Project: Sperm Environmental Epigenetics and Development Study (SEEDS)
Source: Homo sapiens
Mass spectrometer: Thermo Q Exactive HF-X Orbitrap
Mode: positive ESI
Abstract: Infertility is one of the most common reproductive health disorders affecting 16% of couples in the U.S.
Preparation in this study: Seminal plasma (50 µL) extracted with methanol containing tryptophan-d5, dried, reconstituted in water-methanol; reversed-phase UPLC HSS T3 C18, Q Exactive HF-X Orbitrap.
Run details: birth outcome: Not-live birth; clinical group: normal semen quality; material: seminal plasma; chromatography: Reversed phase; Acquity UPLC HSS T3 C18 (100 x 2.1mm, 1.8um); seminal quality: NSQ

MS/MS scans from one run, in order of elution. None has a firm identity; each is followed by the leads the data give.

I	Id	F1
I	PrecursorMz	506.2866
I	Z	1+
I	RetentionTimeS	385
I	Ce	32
506.2866 | 999 = precursor
110.0715 | 590 = C5H8N3+
156.0770 | 427 = C6H10N3O2+
95.0609 | 38 = C5H7N2+
201.1263 | 23
83.0602 | 22
488.2793 | 21
112.0868 | 19
129.1019 | 19
Annotation: Ion C26H40N3O7+, likely [M+H]+ of C26H39N3O7; structure open. Estimated probability 0.84.

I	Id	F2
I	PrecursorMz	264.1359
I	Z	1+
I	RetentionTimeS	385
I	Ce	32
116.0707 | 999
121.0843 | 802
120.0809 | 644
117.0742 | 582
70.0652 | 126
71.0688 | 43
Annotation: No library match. No formula scored well. Small ions: 120.0809 C8H10N+, 116.0707 C5H10NO2+, 70.0652 C4H8N+. The spectrum may be mixed.

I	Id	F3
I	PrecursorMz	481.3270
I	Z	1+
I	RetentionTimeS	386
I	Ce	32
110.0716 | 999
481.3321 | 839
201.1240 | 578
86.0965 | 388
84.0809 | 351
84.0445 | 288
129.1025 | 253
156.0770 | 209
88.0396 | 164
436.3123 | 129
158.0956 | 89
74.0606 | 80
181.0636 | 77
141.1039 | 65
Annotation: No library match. No formula scored well. Small ions: 156.0770 C6H10N3O2+, 129.1025 C6H13N2O+, 110.0716 C5H8N3+, 88.0396 C3H6NO2+, 86.0965 C5H12N+, 84.0809 C5H10N+, 84.0445 C4H6NO+, 74.0606 C3H8NO+. The spectrum may be mixed.

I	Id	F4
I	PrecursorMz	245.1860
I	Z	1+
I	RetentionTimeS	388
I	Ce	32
86.0966 | 999 = C5H12N+
120.0808 | 694 = C8H10N+
237.1600 | 652
70.0653 | 628 = C4H8N+
183.9128 | 375
215.1658 | 196
154.0738 | 196
217.9543 | 192
113.0349 | 183 = C4H5N2O2+
218.8688 | 148
236.1537 | 141
114.1031 | 140
201.9245 | 121
188.1241 | 108
Annotation: Best ion formula, uncertain: C12H25N2O3+. Estimated probability 0.82. The spectrum may be mixed.

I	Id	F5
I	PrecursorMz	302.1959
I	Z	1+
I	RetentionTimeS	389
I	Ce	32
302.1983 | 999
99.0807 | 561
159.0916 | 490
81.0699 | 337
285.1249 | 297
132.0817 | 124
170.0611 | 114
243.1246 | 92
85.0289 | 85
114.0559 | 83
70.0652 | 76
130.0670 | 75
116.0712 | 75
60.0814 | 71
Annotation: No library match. No formula scored well. Small ions: 159.0916 C10H11N2+, 116.0712 C5H10NO2+, 99.0807 C6H11O+, 85.0289 C4H5O2+, 81.0699 C6H9+, 70.0652 C4H8N+, 60.0814 C3H10N+.

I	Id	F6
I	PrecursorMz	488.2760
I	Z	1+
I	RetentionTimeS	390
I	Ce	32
444.2859 | 999 = C25H38N3O4+
488.2753 | 503 = precursor
188.1185 | 230 = C11H14N3+
202.1337 | 173 = C12H16N3+
110.0715 | 151 = C5H8N3+
328.2014 | 113 = C19H26N3O2+
201.1261 | 68
95.0602 | 63 = C5H7N2+
120.0807 | 51 = C8H10N+
72.0807 | 49 = C4H10N+
200.1177 | 47 = C12H14N3+
84.0805 | 39
86.0961 | 39
129.1029 | 35
Annotation: Best ion formula, uncertain: C26H38N3O6+. This ion alone may not settle the call. Estimated probability 0.87.

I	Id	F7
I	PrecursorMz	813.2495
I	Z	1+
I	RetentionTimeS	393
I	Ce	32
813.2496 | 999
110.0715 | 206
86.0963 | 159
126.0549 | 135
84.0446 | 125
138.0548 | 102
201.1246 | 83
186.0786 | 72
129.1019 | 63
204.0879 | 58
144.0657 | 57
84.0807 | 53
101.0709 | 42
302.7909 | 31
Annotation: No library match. No formula scored well. Small ions: 144.0657 C6H10NO3+, 138.0548 C7H8NO2+, 129.1019 C6H13N2O+, 126.0549 C6H8NO2+, 110.0715 C5H8N3+, 101.0709 C4H9N2O+, 86.0963 C5H12N+, 84.0807 C5H10N+, 84.0446 C4H6NO+.

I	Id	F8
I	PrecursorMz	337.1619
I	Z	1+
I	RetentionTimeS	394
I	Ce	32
337.1627 | 999 = precursor
319.1510 | 279 = C16H24NaO5+
218.8669 | 108
301.1432 | 65
322.9186 | 38
258.8628 | 32
220.8872 | 29
308.9104 | 24
275.1300 | 24
Annotation: Ion C16H26NaO6+, likely [M+Na]+ of C16H26O6; structure open. Estimated probability 0.75.

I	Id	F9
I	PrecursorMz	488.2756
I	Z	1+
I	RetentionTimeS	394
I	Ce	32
444.2855 | 999 = C25H38N3O4+
488.2755 | 570 = precursor
328.2015 | 286 = C19H26N3O2+
201.1259 | 153 = C12H15N3+•
188.1178 | 137 = C11H14N3+
200.1181 | 125 = C12H14N3+
202.1342 | 113 = C12H16N3+
110.0715 | 104 = C5H8N3+
107.0730 | 83
95.0605 | 76 = C5H7N2+
108.0808 | 75 = C7H10N+
82.0529 | 52
81.0700 | 48 = C6H9+
120.0808 | 41 = C8H10N+
Annotation: Best ion formula, uncertain: C26H38N3O6+. This ion alone may not settle the call. Estimated probability 0.87.

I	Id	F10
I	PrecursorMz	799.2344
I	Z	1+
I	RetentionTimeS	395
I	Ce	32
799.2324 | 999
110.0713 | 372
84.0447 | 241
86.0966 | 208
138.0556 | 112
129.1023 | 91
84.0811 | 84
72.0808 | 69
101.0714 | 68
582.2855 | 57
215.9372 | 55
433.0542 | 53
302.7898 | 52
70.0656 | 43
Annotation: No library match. No formula scored well. Small ions: 138.0556 C7H8NO2+, 129.1023 C6H13N2O+, 110.0713 C5H8N3+, 101.0714 C4H9N2O+, 86.0966 C5H12N+, 84.0811 C5H10N+, 84.0447 C4H6NO+, 72.0808 C4H10N+, 70.0656 C4H8N+. The spectrum may be mixed.

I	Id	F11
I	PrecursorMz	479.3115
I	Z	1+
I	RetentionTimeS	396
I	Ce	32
479.3122 | 999 = precursor
86.0965 | 463 = C5H12N+
84.0445 | 429 = C4H6NO+
110.0715 | 312
84.0808 | 259 = C5H10N+
201.1237 | 213 = C9H17N2O3+
120.0809 | 136 = C8H10N+
434.2918 | 125 = C25H40NO5+
101.0707 | 123 = C4H9N2O+
129.1022 | 118 = C6H13N2O+
363.2301 | 74
234.1493 | 69 = C14H20NO2+
132.1026 | 57 = C6H14NO2+
435.3266 | 51
Annotation: Ion formula C26H43N2O6+; adduct and structure open. This scan alone may not settle the call. Estimated probability 0.95. The spectrum may be mixed.

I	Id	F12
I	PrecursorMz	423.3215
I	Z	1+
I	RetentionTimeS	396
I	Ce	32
423.3239 | 999 = precursor
406.2950 | 206 = C24H40NO4+
159.0475 | 180
72.0811 | 166 = C4H10N+
236.1650 | 156 = C14H22NO2+
352.2484 | 146 = C20H34NO4+
110.0715 | 124
261.0575 | 109
290.2156 | 92
84.0811 | 84 = C5H10N+
129.1025 | 83 = C6H13N2O+
177.0594 | 65
58.9973 | 65
86.0966 | 62 = C5H12N+
Annotation: Best ion formula, uncertain: C24H43N2O4+. Estimated probability 0.79.
Possible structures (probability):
  Cassaine, CC1C(=CC(=O)OCCN(C)C)CCC2C1C(=O)CC1C(C)(C)C(O)CCC21C as [M+NH4]+ (35%)
  COC1C(CC(=O)NCCN2CCCC2)CCC2(CO2)C1C1(C)OC1CCC(C)C as [M+H]+ (3%)
  something else (62%)

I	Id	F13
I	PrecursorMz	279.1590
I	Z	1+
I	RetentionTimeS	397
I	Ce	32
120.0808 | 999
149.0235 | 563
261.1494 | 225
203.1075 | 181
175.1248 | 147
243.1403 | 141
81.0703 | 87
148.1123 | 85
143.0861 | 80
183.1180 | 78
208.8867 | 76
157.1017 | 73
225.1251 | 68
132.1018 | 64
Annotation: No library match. No formula scored well. Small ions: 157.1017 C12H13+, 148.1123 C10H14N+, 143.0861 C11H11+, 132.1018 C6H14NO2+, 120.0808 C8H10N+, 81.0703 C6H9+. The spectrum may be mixed.

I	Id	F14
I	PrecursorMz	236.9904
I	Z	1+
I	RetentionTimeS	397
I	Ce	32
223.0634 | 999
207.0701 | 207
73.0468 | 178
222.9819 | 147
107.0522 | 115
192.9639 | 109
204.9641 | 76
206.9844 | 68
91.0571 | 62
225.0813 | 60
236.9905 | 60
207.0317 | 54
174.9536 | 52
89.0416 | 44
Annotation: Reads as siloxane background ion. Estimated probability 0.95. The spectrum may be mixed.

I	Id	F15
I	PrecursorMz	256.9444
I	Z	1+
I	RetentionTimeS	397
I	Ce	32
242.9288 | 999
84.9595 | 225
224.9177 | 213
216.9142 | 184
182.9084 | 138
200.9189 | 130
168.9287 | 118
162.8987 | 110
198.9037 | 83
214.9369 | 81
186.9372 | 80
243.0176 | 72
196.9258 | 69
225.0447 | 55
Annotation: Reads as inorganic or metal-containing ion. Estimated probability 0.80.
